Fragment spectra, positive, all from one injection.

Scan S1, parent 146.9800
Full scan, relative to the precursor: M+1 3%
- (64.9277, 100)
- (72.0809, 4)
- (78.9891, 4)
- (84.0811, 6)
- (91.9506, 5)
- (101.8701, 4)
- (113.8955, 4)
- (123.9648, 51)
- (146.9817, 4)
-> Likely inorganic or metal-containing ion. Retention 22.8 min. Energy setting: 53.

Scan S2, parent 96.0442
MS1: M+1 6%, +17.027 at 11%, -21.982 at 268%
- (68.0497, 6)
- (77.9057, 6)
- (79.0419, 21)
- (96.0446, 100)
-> Likely formula C5H5NO ([M+H]+, ion C5H6NO+). Retention 22.7 min. Energy setting: 53.
Peak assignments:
- 68.0497 = C4H6N+ loss of CO
- 79.0419 = C5H5N+•
- 96.0446 = C5H6NO+ (precursor)
Ranked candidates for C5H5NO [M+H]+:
- Pyridine-N-oxide, [O-][n+]1ccccc1: 37%
- [O-]C1C=CC=[N+]=C1: 6%
- 3H-pyrrole-5-carbaldehyde, O=CC1=CCC=N1: 6%
- none of these: 51%

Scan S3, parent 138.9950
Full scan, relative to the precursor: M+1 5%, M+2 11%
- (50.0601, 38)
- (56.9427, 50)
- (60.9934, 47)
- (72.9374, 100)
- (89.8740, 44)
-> Likely inorganic or metal-containing ion. Retention 22.7 min. Energy setting: 53.

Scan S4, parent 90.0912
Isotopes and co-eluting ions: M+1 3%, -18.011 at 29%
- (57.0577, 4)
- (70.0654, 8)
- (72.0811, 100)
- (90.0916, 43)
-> [M+H]+ of C4H11NO; a weak lead is Dimethylethanolamine, CN(C)CCO or something close to it. Class: Organonitrogen compounds. Retention 22.9 min. Energy setting: 53.
Peak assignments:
- 72.0811 = C4H10N+ loss of H2O
- 90.0916 = C4H12NO+ (precursor)
Ranked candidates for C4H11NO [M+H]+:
- Dimethylethanolamine, CN(C)CCO: 45%
- none of these: 55%

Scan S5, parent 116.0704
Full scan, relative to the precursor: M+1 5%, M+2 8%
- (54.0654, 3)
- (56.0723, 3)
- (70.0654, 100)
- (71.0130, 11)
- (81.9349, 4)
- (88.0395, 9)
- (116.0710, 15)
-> [M+H]+ of C5H9NO2; best candidate, uncertain: Proline, O=C(O)C1CCCN1. Retention 22.8 min. Energy setting: 53.
Peak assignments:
- 70.0654 = C4H8N+ loss of CH2O2
- 71.0130 = C3H3O2+ loss of C2H7N
- 88.0395 = C3H6NO2+ loss of C2H4
- 116.0710 = C5H10NO2+ (precursor)
Ranked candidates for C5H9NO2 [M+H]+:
- Proline, O=C(O)C1CCCN1: 59%
- none of these: 41%

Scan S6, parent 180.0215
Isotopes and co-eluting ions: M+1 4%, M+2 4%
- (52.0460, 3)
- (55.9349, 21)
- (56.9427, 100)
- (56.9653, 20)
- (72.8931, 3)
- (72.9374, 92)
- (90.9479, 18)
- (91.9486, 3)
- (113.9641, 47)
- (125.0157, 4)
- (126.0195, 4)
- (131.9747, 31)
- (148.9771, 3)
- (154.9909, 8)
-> Likely inorganic or metal-containing ion. Retention 22.8 min. Energy setting: 53.

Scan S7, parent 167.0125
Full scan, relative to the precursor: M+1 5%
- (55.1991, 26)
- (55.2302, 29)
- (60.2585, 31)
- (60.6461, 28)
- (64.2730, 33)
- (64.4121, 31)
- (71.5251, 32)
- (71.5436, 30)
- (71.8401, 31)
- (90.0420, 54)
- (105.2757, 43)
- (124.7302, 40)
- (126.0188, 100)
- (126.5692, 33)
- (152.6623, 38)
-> Likely inorganic or metal-containing ion. A better scan would help confirm this. Retention 22.8 min. Energy setting: 53.

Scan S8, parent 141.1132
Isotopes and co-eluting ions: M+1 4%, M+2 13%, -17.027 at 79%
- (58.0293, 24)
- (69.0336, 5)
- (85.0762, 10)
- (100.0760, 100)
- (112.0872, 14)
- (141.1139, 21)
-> Tentative composition C6H13N4+. Much of the strong signal is not assigned to this ion. Retention 22.8 min. Energy setting: 53.

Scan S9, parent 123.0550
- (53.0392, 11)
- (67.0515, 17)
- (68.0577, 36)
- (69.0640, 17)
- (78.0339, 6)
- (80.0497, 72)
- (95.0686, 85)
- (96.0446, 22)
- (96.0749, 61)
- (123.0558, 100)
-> The ion is C6H7N2O+. The spectrum may be mixed. Retention 22.9 min. Energy setting: 53.

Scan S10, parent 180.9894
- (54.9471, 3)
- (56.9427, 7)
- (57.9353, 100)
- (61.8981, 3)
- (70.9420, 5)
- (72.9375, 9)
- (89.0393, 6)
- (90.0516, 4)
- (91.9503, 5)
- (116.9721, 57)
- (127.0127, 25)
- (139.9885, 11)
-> Likely inorganic or metal-containing ion. The spectrum may be mixed. Retention 22.8 min. Energy setting: 53.

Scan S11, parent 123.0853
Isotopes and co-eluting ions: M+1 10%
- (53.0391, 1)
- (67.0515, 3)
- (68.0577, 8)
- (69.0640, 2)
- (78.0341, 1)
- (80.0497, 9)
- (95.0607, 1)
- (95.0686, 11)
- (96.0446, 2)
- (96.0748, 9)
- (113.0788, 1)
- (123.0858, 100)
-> Neutral losses: HCN to 96.0748. Retention 22.9 min. Energy setting: 53.

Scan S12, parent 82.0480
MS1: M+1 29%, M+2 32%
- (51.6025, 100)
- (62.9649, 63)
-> Tentative composition C4H5N2+. The selected precursor is its M+1 isotope peak. Retention 22.7 min. Energy setting: 53.

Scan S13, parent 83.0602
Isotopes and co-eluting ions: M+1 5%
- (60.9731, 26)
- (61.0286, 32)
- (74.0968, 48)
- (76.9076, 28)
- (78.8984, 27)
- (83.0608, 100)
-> Tentative composition C4H7N2+. Much of the strong signal is not assigned to this ion. Retention 22.7 min. Energy setting: 53.

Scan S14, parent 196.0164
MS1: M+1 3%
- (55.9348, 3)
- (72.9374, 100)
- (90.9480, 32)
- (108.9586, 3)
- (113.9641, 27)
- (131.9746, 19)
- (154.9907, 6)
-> Likely inorganic or metal-containing ion. Retention 22.8 min. Energy setting: 53.

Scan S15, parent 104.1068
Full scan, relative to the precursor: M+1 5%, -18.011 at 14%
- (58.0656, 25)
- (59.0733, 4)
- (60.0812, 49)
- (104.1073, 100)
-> [M]+ of C5H14NO; best candidate, uncertain: Choline, C[N+](C)(C)CCO. Class: Organonitrogen compounds. Retention 22.9 min. Energy setting: 53.
Peak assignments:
- 58.0656 = C3H8N+ loss of C2H6O
- 60.0812 = C3H10N+ loss of C2H4O
- 104.1073 = C5H14NO+ (precursor)
Ranked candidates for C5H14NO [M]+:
- Choline, C[N+](C)(C)CCO: 67%
- none of these: 33%

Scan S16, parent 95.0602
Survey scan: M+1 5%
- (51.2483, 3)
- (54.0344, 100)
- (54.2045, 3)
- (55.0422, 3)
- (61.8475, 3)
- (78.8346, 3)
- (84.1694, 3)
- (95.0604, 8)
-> The ion is C5H7N2+. Retention 22.8 min. Energy setting: 53.
Peak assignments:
- 54.0344 = C3H4N+ loss of C2H3N
- 95.0604 = C5H7N2+ (precursor)

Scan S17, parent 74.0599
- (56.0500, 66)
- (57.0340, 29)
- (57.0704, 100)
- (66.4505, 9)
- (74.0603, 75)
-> Likely formula C3H7NO ([M+H]+, ion C3H8NO+). The spectrum may be mixed. Retention 22.7 min. Energy setting: 53.

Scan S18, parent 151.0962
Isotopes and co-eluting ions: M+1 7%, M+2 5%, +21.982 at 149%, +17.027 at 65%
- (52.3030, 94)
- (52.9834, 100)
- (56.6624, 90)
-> Tentative composition C6H15O4+. A better scan would help confirm this. Much of the strong signal is not assigned to this ion. Retention 22.7 min. Energy setting: 53.

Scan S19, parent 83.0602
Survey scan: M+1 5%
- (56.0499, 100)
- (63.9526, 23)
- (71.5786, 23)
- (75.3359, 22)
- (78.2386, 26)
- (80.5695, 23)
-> The ion is C4H7N2+. A better scan would help confirm this. Retention 22.8 min. Energy setting: 53.

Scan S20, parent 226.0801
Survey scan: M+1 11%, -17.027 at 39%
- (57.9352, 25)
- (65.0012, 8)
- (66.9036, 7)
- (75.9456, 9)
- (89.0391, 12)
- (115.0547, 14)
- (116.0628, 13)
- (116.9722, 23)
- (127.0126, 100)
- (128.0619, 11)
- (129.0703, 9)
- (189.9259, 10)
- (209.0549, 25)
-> The ion is C12H15ClNO+. The selected precursor is its M+2 isotope peak. Retention 22.8 min. Energy setting: 53.

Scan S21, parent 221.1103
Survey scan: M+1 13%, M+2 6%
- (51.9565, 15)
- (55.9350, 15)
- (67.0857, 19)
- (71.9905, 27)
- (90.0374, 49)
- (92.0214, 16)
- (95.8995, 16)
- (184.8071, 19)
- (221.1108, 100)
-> [M+H]+ of C12H16N2S; best candidate, uncertain: Xylazine, Cc1cccc(C)c1NC1=NCCCS1. Retention 22.9 min. Energy setting: 53.

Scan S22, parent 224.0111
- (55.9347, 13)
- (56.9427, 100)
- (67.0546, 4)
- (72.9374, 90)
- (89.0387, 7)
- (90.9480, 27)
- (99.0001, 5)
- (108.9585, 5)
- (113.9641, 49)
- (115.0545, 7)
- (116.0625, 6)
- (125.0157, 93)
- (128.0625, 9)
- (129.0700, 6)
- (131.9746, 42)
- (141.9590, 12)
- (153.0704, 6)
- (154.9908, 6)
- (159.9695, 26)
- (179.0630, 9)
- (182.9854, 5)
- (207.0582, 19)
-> No confident match or formula. The spectrum may be mixed. Retention 22.7 min. Energy setting: 53.

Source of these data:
Species: Rattus norvegicus
MS platform: Thermo Q Exactive Orbitrap
Health: control (group housed)
Material: serum
Treatment: vehicle (saline)
Time: 3 weeks treatment
Sample: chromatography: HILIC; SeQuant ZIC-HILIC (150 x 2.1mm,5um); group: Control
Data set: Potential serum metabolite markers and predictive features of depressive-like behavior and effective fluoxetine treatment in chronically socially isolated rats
